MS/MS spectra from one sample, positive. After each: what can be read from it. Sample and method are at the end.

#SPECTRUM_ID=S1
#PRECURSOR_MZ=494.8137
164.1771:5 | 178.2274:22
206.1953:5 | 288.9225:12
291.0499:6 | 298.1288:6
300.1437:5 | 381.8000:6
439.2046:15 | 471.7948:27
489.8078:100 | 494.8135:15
Likely inorganic or metal-containing ion. This scan alone may not settle the call. (p = 0.78). CE 15.

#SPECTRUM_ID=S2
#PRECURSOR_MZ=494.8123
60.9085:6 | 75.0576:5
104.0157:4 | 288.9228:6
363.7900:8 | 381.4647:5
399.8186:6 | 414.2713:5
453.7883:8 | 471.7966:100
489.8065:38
Likely inorganic or metal-containing ion. (p = 0.80). CE 15.

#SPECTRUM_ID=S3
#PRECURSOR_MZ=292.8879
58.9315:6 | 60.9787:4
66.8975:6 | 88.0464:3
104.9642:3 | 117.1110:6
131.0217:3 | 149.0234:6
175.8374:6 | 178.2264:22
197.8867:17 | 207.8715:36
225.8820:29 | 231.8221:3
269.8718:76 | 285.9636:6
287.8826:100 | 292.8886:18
Likely inorganic or metal-containing ion. (p = 0.80). CE 20.

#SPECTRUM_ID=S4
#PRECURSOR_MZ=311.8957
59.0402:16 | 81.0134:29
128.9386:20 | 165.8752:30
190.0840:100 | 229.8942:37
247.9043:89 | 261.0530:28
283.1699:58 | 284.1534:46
Likely inorganic or metal-containing ion. This scan alone may not settle the call. (p = 0.78). CE 20.

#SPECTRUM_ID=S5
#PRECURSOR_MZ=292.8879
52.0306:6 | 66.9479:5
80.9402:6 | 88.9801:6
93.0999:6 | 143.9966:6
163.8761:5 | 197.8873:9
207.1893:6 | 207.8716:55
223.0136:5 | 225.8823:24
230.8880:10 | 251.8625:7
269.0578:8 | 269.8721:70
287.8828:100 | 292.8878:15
Likely inorganic or metal-containing ion. (p = 0.80). CE 20.

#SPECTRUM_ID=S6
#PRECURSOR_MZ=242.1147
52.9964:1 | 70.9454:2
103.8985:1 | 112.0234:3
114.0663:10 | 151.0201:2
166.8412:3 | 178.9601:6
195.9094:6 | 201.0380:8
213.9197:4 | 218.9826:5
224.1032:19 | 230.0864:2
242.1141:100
Neutral losses: H2O to 224.1032. Low-mass fragments fit 114.0663 C4H8N3O+. CE 20.

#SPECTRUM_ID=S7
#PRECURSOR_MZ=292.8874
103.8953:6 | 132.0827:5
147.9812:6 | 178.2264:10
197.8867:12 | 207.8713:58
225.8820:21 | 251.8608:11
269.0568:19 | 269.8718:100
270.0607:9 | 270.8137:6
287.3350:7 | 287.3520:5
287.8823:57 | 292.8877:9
Likely inorganic or metal-containing ion. (p = 0.80). CE 20.

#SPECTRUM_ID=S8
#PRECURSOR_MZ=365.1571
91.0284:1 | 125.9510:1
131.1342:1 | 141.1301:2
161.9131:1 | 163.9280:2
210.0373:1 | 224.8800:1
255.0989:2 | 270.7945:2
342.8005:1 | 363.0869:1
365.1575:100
Ion formula probably C14H30KO8+. Another ion of the same compound would help confirm this. CE 20.

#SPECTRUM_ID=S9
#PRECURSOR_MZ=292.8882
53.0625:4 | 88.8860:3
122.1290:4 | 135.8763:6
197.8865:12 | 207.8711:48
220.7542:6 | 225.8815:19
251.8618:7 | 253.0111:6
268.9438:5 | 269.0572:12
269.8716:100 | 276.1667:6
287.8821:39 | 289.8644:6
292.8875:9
Likely inorganic or metal-containing ion. (p = 0.80). CE 20.

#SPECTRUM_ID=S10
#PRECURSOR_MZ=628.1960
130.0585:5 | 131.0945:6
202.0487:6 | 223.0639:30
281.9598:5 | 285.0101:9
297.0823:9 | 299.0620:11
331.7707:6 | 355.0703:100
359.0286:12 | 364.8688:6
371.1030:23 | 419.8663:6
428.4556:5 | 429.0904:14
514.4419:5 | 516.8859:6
Likely siloxane background ion. (p = 0.95). CE 25.

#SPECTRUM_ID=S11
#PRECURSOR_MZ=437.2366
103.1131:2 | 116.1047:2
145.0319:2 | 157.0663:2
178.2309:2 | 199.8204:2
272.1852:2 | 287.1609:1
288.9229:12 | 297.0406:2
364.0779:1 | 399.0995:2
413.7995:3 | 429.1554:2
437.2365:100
Ion formula C18H38NaO10+; adduct and structure open. Another ion of the same compound would help confirm this. CE 15.

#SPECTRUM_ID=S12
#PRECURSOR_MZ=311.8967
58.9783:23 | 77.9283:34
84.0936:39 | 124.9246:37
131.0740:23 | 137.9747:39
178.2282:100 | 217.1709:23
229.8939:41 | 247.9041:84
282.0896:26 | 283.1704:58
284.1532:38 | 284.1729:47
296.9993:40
Likely inorganic or metal-containing ion. This scan alone may not settle the call. (p = 0.78). CE 20.

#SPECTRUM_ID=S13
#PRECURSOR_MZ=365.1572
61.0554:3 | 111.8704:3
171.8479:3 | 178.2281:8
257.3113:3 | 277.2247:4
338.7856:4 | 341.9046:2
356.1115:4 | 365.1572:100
Ion formula probably C14H30KO8+. Another ion of the same compound would help confirm this. CE 20.

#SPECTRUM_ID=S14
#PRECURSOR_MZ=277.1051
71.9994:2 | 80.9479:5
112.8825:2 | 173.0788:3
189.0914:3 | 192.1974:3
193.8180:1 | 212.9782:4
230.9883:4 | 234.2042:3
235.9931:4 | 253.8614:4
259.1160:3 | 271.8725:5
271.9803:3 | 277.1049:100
Likely inorganic or metal-containing ion. This scan alone may not settle the call. (p = 0.78). CE 20.

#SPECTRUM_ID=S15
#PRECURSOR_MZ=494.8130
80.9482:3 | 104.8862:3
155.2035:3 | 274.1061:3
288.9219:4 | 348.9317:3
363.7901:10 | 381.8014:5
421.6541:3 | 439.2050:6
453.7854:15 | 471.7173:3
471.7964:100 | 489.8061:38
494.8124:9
Likely inorganic or metal-containing ion. (p = 0.80). CE 15.

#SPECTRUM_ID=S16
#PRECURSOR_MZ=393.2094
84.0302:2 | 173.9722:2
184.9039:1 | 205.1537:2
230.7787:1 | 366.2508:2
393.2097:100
Ion formula C16H34NaO9+; adduct and structure open. This scan alone may not settle the call. CE 20.

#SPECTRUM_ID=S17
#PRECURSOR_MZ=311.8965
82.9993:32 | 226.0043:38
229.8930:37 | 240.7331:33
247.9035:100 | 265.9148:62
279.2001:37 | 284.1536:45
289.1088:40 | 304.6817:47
Likely inorganic or metal-containing ion. This scan alone may not settle the call. (p = 0.78). CE 20.

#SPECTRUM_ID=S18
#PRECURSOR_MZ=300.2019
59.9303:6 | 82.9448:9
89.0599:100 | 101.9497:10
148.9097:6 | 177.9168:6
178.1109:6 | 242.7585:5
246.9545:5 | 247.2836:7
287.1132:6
[M+NH4]+ of C12H26O7; a weak lead is Hexaethylene glycol, OCCOCCOCCOCCOCCOCCO or something close to it. Likely class: Organooxygen compounds. This scan alone may not settle the call. (p = 0.57). CE 60.
Annotated peaks: 89.0599 C4H9O2+
Possible structures for C12H26O7 [M+NH4]+ (probability): 36% Hexaethylene glycol, OCCOCCOCCOCCOCCOCCO | 64% not listed

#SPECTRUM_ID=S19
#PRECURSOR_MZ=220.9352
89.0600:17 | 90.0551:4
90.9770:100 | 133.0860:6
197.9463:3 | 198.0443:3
Likely inorganic or metal-containing ion. This scan alone may not settle the call. (p = 0.78). CE 20.

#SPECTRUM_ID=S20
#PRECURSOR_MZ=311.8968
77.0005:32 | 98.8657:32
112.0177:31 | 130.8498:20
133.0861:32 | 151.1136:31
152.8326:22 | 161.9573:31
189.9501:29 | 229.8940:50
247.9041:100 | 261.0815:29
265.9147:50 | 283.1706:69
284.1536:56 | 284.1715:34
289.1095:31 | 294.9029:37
Likely inorganic or metal-containing ion. This scan alone may not settle the call. (p = 0.78). CE 20.

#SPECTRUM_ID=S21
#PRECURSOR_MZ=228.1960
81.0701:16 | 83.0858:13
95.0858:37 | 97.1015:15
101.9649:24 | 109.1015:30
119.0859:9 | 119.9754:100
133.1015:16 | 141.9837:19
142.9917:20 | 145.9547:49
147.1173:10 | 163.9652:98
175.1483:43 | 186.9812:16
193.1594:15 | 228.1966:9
Ion formula probably C13H26NO2+. Some main peaks are unassigned, so the spectrum may be mixed. CE 20.

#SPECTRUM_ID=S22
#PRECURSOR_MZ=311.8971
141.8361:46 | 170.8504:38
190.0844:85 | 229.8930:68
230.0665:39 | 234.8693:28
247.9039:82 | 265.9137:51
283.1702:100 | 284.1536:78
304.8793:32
Likely inorganic or metal-containing ion. This scan alone may not settle the call. (p = 0.78). CE 20.

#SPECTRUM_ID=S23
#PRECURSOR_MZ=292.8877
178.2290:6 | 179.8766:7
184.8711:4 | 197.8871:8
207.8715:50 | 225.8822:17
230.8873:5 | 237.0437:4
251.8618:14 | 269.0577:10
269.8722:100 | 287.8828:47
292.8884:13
Likely inorganic or metal-containing ion. (p = 0.80). CE 20.

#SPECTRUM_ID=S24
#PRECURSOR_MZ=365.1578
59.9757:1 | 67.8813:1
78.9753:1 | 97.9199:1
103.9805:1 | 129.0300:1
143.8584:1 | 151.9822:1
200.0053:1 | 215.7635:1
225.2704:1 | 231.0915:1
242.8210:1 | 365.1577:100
Ion formula C14H30KO8+; adduct and structure open. Another ion of the same compound would help confirm this. CE 20.

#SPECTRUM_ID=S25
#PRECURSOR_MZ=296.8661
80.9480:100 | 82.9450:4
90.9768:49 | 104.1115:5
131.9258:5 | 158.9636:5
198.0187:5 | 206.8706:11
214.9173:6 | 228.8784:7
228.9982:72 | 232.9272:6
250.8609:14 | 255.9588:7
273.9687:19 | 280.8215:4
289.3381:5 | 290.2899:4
Likely inorganic or metal-containing ion. (p = 0.80). CE 15.

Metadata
Source given for the study: Homo sapiens
Dataset: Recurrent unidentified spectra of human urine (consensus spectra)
